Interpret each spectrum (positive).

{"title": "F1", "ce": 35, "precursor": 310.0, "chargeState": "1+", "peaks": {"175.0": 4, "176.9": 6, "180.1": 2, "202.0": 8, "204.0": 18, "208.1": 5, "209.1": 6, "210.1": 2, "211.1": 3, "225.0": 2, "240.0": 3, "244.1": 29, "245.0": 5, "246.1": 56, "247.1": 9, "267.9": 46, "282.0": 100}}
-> Reads as inorganic or metal-containing ion. A better scan would help confirm this. Confidence 0.78. Eluted at 1.2 min.

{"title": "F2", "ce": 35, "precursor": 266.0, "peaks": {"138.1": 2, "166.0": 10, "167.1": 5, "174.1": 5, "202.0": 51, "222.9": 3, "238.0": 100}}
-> Reads as inorganic or metal-containing ion. A better scan would help confirm this. Confidence 0.78. Eluted at 1.2 min.

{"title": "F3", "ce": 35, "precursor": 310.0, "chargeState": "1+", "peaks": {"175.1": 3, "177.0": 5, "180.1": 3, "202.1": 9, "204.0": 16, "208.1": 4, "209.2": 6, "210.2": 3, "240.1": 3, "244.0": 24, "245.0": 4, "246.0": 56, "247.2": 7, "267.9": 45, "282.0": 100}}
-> Reads as inorganic or metal-containing ion. A better scan would help confirm this. Confidence 0.78. Eluted at 1.2 min.

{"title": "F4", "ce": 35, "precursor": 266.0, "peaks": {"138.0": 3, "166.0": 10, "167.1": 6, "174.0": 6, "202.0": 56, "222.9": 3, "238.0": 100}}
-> Reads as inorganic or metal-containing ion. A better scan would help confirm this. Confidence 0.78. Eluted at 1.2 min.

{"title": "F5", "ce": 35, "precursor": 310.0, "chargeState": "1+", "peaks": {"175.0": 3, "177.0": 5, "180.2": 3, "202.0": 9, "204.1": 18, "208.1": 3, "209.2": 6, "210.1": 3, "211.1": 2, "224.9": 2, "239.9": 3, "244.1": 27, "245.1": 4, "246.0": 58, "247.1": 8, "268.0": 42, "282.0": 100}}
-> Reads as inorganic or metal-containing ion. A better scan would help confirm this. Confidence 0.78. Eluted at 1.2 min.

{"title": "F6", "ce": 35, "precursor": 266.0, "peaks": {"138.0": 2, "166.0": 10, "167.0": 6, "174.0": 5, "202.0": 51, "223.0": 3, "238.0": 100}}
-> Reads as inorganic or metal-containing ion. Confidence 0.65. Eluted at 1.3 min.

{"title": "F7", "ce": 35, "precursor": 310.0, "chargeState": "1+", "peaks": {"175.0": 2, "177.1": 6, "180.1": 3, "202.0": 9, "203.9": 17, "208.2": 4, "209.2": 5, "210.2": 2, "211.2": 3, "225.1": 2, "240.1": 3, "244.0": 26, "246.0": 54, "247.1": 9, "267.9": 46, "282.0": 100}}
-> Reads as inorganic or metal-containing ion. A better scan would help confirm this. Confidence 0.78. Eluted at 1.3 min.

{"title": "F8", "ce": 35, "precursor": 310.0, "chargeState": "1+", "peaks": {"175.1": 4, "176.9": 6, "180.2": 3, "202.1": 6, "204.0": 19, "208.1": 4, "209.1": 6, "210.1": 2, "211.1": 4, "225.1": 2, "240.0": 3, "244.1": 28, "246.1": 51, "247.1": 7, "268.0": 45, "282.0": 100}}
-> Reads as inorganic or metal-containing ion. A better scan would help confirm this. Confidence 0.78. Eluted at 1.3 min.

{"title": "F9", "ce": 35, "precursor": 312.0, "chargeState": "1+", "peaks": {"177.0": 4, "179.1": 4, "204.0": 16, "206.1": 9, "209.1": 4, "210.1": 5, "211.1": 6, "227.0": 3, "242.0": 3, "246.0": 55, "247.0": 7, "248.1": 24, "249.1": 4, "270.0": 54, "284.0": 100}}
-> Reads as inorganic or metal-containing ion. A better scan would help confirm this. Confidence 0.78. Eluted at 1.3 min.

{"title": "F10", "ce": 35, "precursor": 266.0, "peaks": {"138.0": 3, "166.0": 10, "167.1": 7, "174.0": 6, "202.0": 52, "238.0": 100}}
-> Reads as inorganic or metal-containing ion. A better scan would help confirm this. Confidence 0.78. Eluted at 1.3 min.

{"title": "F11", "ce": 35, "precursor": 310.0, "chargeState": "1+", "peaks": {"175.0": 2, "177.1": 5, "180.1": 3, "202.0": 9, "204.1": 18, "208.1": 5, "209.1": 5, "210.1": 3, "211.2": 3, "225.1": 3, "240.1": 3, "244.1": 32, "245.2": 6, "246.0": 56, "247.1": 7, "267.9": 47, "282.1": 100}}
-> Reads as inorganic or metal-containing ion. A better scan would help confirm this. Confidence 0.78. Eluted at 1.3 min.

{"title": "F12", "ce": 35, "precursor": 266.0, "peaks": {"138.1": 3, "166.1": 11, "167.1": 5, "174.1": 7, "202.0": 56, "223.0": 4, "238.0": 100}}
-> Reads as inorganic or metal-containing ion. A better scan would help confirm this. Confidence 0.78. Eluted at 1.3 min.

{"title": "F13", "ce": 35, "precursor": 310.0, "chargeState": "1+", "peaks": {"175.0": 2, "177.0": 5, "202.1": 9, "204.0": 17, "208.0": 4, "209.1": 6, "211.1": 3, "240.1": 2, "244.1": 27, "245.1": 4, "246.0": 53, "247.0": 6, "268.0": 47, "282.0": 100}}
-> Reads as inorganic or metal-containing ion. A better scan would help confirm this. Confidence 0.78. Eluted at 1.4 min.

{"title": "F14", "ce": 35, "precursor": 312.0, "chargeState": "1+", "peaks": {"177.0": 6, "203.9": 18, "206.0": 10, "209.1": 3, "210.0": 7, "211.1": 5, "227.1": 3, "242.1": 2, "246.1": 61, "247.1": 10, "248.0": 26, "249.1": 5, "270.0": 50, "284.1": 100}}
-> Reads as inorganic or metal-containing ion. A better scan would help confirm this. Confidence 0.78. Eluted at 1.4 min.

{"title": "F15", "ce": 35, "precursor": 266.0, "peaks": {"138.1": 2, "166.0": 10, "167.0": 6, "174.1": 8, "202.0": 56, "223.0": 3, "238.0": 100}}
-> Reads as inorganic or metal-containing ion. A better scan would help confirm this. Confidence 0.78. Eluted at 1.4 min.

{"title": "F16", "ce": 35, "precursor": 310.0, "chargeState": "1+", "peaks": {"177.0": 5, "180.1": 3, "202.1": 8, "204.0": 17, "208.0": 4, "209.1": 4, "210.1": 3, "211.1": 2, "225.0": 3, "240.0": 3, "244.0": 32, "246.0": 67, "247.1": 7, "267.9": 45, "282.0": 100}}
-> Reads as inorganic or metal-containing ion. A better scan would help confirm this. Confidence 0.78. Eluted at 1.4 min.

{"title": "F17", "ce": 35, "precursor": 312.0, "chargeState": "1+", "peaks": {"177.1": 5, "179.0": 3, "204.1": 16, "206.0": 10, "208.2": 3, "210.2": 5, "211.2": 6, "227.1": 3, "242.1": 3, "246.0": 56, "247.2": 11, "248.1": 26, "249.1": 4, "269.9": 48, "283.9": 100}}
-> Reads as inorganic or metal-containing ion. A better scan would help confirm this. Confidence 0.78. Eluted at 1.4 min.

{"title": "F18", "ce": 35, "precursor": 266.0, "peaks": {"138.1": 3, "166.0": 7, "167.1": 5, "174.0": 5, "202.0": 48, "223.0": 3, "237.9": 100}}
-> Reads as inorganic or metal-containing ion. A better scan would help confirm this. Confidence 0.78. Eluted at 1.4 min.

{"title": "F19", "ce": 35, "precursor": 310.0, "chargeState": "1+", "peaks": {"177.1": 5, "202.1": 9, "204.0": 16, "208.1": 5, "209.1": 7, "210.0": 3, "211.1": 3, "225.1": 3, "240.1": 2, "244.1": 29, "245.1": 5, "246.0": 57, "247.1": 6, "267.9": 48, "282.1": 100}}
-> Reads as inorganic or metal-containing ion. A better scan would help confirm this. Confidence 0.78. Eluted at 1.4 min.

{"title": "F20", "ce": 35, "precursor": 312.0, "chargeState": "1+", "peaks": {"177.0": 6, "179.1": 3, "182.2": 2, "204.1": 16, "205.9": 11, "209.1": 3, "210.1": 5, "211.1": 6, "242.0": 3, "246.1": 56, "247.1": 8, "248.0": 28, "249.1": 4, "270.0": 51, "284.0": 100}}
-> Reads as inorganic or metal-containing ion. A better scan would help confirm this. Confidence 0.78. Eluted at 1.4 min.

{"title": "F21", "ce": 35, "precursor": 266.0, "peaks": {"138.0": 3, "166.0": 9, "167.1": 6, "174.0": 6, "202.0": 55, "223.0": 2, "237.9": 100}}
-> Reads as inorganic or metal-containing ion. A better scan would help confirm this. Confidence 0.78. Eluted at 1.4 min.

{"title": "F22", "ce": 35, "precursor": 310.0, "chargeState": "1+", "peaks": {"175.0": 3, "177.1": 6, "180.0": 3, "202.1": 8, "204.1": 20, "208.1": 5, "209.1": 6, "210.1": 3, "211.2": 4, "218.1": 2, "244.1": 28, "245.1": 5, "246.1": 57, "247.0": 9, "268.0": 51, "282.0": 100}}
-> Reads as inorganic or metal-containing ion. A better scan would help confirm this. Confidence 0.78. Eluted at 1.4 min.

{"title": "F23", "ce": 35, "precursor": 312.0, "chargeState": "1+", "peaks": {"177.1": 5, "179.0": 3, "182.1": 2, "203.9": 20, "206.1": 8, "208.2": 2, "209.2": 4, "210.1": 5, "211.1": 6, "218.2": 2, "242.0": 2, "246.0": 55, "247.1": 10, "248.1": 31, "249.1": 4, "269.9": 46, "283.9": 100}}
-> Reads as inorganic or metal-containing ion. A better scan would help confirm this. Confidence 0.78. Eluted at 1.4 min.

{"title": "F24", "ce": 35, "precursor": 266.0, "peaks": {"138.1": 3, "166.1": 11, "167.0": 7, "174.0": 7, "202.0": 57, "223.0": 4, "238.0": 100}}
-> Reads as inorganic or metal-containing ion. A better scan would help confirm this. Confidence 0.78. Eluted at 1.4 min.

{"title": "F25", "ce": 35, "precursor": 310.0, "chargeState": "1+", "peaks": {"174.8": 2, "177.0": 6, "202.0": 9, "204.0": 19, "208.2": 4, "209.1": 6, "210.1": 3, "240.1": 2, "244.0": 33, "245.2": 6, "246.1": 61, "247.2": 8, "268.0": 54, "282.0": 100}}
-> Reads as inorganic or metal-containing ion. A better scan would help confirm this. Confidence 0.78. Eluted at 1.5 min.

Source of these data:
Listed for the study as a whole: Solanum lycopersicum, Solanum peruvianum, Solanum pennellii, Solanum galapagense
MS platform: LTQ-FT (Thermo Fisher Scientific)
Run details: tissue: fruit; cultivar: LA3858; organism: Solanum peruvianum
Project: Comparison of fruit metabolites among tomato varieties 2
